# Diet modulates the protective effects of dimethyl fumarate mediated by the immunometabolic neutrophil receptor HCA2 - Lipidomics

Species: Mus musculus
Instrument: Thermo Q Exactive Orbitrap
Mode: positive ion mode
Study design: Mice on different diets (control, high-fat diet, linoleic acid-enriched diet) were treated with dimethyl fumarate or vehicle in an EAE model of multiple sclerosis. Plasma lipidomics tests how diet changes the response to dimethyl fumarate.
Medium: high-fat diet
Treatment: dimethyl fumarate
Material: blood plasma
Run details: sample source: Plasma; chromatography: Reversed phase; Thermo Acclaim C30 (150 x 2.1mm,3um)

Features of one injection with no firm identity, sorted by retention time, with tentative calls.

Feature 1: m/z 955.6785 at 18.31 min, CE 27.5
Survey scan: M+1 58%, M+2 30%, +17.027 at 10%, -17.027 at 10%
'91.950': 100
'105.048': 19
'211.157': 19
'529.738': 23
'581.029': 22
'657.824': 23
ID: Tentative composition C57H97KNaO7+. Another ion of the same compound would help confirm this. Much of the strong signal is not assigned to this ion.

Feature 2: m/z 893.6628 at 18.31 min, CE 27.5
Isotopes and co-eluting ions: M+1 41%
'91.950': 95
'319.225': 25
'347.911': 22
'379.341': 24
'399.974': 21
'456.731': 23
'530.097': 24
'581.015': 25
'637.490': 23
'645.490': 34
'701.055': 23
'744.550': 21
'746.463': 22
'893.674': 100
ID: Tentative composition C57H90NaO6+. Another ion of the same compound would help confirm this. Much of the strong signal is not assigned to this ion.

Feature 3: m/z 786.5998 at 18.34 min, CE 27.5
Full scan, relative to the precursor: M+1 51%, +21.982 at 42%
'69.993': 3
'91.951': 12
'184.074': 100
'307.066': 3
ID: Tentative composition C44H85NO8P+. Confidence 0.90.
Peaks:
  184.074 C5H15NO4P+

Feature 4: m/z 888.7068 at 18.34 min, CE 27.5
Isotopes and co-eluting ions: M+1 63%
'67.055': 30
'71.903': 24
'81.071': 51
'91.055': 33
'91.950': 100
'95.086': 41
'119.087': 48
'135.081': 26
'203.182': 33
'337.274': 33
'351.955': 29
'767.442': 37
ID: Tentative composition C57H94NO6+. Confidence 0.75.
Peaks:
  337.274 C21H37O3+
  203.182 C15H23+
  135.081 C9H11O+
  119.087 C9H11+
  95.086 C7H11+
  91.055 C7H7+
  81.071 C6H9+
  67.055 C5H7+

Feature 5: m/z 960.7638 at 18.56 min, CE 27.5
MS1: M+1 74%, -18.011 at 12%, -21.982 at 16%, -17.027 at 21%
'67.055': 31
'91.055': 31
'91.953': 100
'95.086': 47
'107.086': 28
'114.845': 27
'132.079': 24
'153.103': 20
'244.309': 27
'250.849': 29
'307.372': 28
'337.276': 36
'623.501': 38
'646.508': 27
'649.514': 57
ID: Tentative composition C59H103NNaO7+. Another ion of the same compound would help confirm this. Confidence 0.66.
Peaks:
  649.514 C41H70NaO4+
  337.276 C21H37O3+
  132.079 C7H11NNa+
  107.086 C8H11+
  95.086 C7H11+
  91.055 C7H7+
  67.055 C5H7+

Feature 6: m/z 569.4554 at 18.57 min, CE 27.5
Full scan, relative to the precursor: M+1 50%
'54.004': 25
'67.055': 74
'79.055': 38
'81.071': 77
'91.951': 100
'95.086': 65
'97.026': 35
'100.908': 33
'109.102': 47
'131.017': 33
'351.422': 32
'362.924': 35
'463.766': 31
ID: Tentative composition C35H62NaO4+. Another ion of the same compound would help confirm this. Confidence 0.84.
Peaks:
  109.102 C8H13+
  97.026 C3H6NaO2+
  95.086 C7H11+
  81.071 C6H9+
  79.055 C6H7+
  67.055 C5H7+

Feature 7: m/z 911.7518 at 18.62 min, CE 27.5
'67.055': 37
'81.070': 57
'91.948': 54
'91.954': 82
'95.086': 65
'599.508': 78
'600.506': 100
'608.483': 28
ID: Tentative composition C57H100NO7+. The selected precursor is its M+1 isotope peak. Confidence 0.87. The spectrum may be mixed.

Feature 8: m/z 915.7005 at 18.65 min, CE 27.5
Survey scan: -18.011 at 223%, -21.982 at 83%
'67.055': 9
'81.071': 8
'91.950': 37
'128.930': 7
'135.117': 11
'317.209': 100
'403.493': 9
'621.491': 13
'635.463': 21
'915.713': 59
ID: Tentative composition C57H96NaO7+.
Peaks:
  915.713 precursor
  635.463 C39H64NaO5+
  317.209 C18H30NaO3+
  135.117 C10H15+
  81.071 C6H9+
  67.055 C5H7+

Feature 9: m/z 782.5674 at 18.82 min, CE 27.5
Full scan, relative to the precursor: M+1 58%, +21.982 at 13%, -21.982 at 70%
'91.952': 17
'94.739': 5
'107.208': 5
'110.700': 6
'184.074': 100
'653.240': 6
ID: Ion C44H81NO8P+, likely [M+H]+ of C44H80NO8P; structure open. Confidence 0.84.
Peaks:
  184.074 C5H15NO4P+

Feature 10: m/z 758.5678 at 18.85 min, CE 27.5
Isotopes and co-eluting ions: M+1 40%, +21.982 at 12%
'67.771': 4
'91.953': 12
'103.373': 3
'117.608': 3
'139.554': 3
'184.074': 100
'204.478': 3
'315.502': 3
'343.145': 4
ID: Ion C42H81NO8P+, likely [M+H]+ of C42H80NO8P; structure open. Confidence 0.97.
Peaks:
  184.074 C5H15NO4P+

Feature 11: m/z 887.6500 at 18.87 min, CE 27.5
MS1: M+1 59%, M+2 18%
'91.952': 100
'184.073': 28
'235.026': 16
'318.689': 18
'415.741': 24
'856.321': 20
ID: Ion formula C55H92KO6+; adduct and structure open. Another ion of the same compound would help confirm this. Much of the strong signal is not assigned to this ion.

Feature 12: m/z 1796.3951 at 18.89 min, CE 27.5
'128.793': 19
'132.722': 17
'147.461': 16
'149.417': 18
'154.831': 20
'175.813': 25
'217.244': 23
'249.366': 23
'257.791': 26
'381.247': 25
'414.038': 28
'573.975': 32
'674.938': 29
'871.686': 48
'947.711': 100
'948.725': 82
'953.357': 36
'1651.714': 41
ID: Tentative composition C116H188NaO12+. Another ion of the same compound would help confirm this. Much of the strong signal is not assigned to this ion.

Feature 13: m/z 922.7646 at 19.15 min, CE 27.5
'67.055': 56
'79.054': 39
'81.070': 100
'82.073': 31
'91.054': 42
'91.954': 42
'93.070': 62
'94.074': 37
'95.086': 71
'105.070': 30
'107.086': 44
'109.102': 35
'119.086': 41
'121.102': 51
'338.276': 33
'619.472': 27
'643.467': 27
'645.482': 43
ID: Low-mass fragments fit 121.102 C9H13+, 119.086 C9H11+, 109.102 C8H13+, 107.086 C8H11+, 105.070 C8H9+, 95.086 C7H11+, 93.070 C7H9+, 91.054 C7H7+, 81.070 C6H9+, 79.054 C6H7+, 67.055 C5H7+. No confident formula. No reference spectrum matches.

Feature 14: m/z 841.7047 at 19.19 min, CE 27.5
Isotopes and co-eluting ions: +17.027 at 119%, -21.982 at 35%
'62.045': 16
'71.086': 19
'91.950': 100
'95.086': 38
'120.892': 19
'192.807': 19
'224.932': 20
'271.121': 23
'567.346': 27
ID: Tentative composition C53H94NO6+. The selected precursor is its M+1 isotope peak.

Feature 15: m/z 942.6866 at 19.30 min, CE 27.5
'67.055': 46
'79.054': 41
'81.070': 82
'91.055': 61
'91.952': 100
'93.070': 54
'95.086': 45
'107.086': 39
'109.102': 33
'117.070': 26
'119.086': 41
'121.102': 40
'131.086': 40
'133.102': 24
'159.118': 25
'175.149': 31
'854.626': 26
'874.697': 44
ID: Low-mass fragments fit 159.118 C12H15+, 133.102 C10H13+, 131.086 C10H11+, 121.102 C9H13+, 119.086 C9H11+, 117.070 C9H9+, 109.102 C8H13+, 107.086 C8H11+, 95.086 C7H11+, 93.070 C7H9+, 91.055 C7H7+, 81.070 C6H9+, 79.054 C6H7+, 67.055 C5H7+. No confident formula. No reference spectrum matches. The spectrum may be mixed.

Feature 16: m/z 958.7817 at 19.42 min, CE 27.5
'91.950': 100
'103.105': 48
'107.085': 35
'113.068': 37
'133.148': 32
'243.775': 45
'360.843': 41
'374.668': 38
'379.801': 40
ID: Tentative composition C62H104NO6+. Much of the strong signal is not assigned to this ion.

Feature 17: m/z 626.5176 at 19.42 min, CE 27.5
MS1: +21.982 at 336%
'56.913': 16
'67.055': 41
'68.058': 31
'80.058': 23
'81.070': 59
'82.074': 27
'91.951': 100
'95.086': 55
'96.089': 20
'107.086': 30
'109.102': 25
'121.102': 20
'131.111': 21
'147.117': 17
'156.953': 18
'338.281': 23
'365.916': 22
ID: Tentative composition C33H72NO9+. This spectrum alone may not be enough to confirm it. Much of the strong signal is not assigned to this ion.

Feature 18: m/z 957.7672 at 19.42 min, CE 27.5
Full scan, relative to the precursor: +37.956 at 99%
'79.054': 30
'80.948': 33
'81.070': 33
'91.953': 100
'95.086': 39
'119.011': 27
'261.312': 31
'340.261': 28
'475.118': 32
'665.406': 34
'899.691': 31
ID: Tentative composition C61H101N2O6+. Another ion of the same compound would help confirm this. Much of the strong signal is not assigned to this ion.

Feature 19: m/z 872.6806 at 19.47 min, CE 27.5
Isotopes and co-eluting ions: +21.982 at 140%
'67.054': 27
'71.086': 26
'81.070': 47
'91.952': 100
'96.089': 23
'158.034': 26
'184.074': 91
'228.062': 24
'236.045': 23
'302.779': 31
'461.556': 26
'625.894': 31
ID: Low-mass fragments fit 81.070 C6H9+, 71.086 C5H11+, 67.054 C5H7+. No confident formula. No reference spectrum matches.

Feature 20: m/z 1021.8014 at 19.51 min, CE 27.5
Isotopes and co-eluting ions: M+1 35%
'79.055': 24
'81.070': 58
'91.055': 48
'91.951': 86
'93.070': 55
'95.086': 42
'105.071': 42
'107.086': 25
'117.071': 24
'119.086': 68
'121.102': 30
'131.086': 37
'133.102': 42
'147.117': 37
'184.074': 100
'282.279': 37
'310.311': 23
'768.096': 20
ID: Low-mass fragments fit 133.102 C10H13+, 131.086 C10H11+, 121.102 C9H13+, 119.086 C9H11+, 117.071 C9H9+, 107.086 C8H11+, 105.071 C8H9+, 95.086 C7H11+, 93.070 C7H9+, 91.055 C7H7+, 81.070 C6H9+, 79.055 C6H7+. No confident formula. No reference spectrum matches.

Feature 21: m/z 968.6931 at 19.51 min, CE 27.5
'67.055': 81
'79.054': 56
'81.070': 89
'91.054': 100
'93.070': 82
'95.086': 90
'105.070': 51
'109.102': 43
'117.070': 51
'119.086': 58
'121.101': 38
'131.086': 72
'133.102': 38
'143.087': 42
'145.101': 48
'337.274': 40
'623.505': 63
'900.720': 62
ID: Low-mass fragments fit 143.087 C11H11+, 133.102 C10H13+, 131.086 C10H11+, 121.101 C9H13+, 119.086 C9H11+, 117.070 C9H9+, 109.102 C8H13+, 105.070 C8H9+, 95.086 C7H11+, 93.070 C7H9+, 91.054 C7H7+, 81.070 C6H9+, 79.054 C6H7+, 67.055 C5H7+. No confident formula. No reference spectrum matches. The spectrum may be mixed.

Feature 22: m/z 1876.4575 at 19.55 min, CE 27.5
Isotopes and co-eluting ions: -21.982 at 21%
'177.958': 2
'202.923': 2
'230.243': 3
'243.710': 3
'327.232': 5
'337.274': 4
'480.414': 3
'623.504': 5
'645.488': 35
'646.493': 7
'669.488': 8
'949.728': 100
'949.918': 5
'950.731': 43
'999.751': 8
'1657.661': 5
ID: Ion formula C122H196NaO12+; adduct and structure open. Another ion of the same compound would help confirm this. Much of the strong signal is not assigned to this ion.

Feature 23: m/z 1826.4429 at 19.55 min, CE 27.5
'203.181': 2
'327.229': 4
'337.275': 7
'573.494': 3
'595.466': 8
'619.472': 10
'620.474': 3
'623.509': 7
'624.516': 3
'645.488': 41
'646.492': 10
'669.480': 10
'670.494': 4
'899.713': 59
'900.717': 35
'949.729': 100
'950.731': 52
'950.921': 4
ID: Tentative composition C120H193O12+. Another ion of the same compound would help confirm this. Much of the strong signal is not assigned to this ion.

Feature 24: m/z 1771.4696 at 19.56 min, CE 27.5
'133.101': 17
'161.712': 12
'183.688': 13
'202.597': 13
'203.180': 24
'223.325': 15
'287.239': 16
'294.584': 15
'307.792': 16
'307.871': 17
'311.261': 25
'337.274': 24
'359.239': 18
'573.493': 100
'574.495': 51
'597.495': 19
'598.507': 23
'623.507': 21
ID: Ion formula C114H196NO12+; adduct and structure open. Another ion of the same compound would help confirm this. Much of the strong signal is not assigned to this ion.

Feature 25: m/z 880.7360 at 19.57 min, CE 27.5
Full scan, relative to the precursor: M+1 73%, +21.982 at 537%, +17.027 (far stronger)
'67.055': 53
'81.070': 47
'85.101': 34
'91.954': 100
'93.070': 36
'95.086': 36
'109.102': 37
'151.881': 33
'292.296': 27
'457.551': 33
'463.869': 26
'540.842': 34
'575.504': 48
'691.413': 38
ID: Tentative composition C56H98NO6+. Much of the strong signal is not assigned to this ion.
